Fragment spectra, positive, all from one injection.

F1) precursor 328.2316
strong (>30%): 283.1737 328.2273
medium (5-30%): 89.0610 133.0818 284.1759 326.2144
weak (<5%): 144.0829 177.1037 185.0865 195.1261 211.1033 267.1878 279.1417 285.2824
Losses from the precursor: C2H7N to 283.1737. By mass alone: 89.0610 C4H9O2+. No formula scored well. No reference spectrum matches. Elutes at 117 s.

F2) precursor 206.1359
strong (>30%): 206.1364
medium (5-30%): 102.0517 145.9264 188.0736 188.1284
Composition C9H20NO4+; not identified further. A better scan would help confirm this. Elutes at 117 s.

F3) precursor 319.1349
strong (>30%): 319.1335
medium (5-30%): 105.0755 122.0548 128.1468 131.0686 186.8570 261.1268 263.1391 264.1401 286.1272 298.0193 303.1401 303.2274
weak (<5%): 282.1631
Best ion formula, uncertain: C12H24NaO8+. Another ion of the same compound would help confirm this. Elutes at 118 s.

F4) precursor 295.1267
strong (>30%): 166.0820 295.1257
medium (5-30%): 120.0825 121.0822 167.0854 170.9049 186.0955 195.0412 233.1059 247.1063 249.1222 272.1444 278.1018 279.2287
Losses from the precursor: NH3 to 278.1018, C5H7NO3 to 166.0820. [M+H]+ of C14H18N2O5; best candidate, uncertain: Glutamylphenylalanine, NC(CCC(=O)NC(Cc1ccccc1)C(=O)O)C(=O)O. Class: Carboxylic acids and derivatives. Confidence 0.56. Elutes at 119 s.
Candidates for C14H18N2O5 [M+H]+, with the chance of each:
- Glutamylphenylalanine, NC(CCC(=O)NC(Cc1ccccc1)C(=O)O)C(=O)O 56%
- 4-amino-4-[(1-carboxy-2-phenylethyl)carbamoyl]butanoic acid, NC(CCC(=O)O)C(=O)NC(Cc1ccccc1)C(=O)O 7%
- other 37%

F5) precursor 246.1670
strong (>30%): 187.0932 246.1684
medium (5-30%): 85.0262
Losses from the precursor: C3H9N to 187.0932. Best ion formula, uncertain: C12H24NO4+. A better scan would help confirm this. Elutes at 119 s.

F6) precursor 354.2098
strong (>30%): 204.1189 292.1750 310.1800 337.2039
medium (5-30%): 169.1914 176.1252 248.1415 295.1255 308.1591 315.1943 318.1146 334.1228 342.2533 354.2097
Ranked ion formulas (unconfirmed): C19H32NO3S+ (score 0.11, explains 48%). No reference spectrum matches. Elutes at 124 s.

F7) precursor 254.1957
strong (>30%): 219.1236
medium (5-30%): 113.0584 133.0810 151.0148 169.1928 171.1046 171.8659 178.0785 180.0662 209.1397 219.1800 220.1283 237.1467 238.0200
Losses from the precursor: C2H7N to 209.1397. Best ion formula, uncertain: C11H28NO5+. A better scan would help confirm this. Much of the strong signal is not assigned to this ion. Elutes at 127 s.

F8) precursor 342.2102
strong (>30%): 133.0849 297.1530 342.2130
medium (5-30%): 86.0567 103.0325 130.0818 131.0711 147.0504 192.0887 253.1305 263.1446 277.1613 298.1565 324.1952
Losses from the precursor: C2H7N to 297.1530. Ranked ion formulas (unconfirmed): C18H32NO3S+ (score 0.40, explains 66%). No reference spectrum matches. Elutes at 130 s.

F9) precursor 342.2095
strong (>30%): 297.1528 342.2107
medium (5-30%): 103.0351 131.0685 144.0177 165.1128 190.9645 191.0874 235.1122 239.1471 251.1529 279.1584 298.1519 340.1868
Losses from the precursor: C2H7N to 297.1528. No formula scored well. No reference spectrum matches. Elutes at 131 s.

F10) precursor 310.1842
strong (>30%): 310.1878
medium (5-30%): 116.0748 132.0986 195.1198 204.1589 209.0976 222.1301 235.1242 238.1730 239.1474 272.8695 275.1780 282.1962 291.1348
Best ion formula, uncertain: C13H28NO7+. A better scan would help confirm this. Elutes at 131 s.

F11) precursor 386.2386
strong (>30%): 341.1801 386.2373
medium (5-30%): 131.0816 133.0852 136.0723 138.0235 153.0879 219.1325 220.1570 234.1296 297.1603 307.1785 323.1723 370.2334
Losses from the precursor: C2H7N to 341.1801. Best ion formula, uncertain: C20H33N3NaO3+. A better scan would help confirm this. Confidence 0.56. Elutes at 132 s.

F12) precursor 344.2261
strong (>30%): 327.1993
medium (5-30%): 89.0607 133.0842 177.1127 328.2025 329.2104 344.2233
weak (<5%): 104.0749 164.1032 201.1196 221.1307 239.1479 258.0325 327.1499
Losses from the precursor: NH3 to 327.1993. [M+NH4]+ of C14H30O8, probably heptaethylene glycol, OCCOCCOCCOCCOCCOCCOCCO. Class: Organooxygen compounds. A better scan would help confirm this. Confidence 0.88. Elutes at 133 s.
Candidates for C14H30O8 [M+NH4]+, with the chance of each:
- heptaethylene glycol, OCCOCCOCCOCCOCCOCCOCCO 88%
- other 12%

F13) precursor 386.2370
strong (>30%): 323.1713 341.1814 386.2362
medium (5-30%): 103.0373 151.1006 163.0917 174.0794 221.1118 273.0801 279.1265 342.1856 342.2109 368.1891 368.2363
Losses from the precursor: C2H7N to 341.1814. Best ion formula, uncertain: C20H33N3NaO3+. A better scan would help confirm this. Confidence 0.60. Elutes at 134 s.

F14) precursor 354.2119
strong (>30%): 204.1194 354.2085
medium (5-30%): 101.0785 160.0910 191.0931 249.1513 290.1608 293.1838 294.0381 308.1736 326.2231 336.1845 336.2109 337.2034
Composition C15H32NO8+; not identified further. A better scan would help confirm this. Elutes at 134 s.

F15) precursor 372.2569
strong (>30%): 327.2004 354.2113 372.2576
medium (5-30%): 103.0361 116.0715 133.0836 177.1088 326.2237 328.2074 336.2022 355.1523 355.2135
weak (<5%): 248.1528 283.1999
Losses from the precursor: C2H7N to 327.2004. By mass alone: 116.0715 C5H10NO2+. No formula scored well. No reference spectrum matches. Elutes at 135 s.

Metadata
Species: Homo sapiens
Acquired on: maXis
Preparation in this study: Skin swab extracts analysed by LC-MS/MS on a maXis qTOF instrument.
Run details: material: skin swab extract
Project: skin swabs
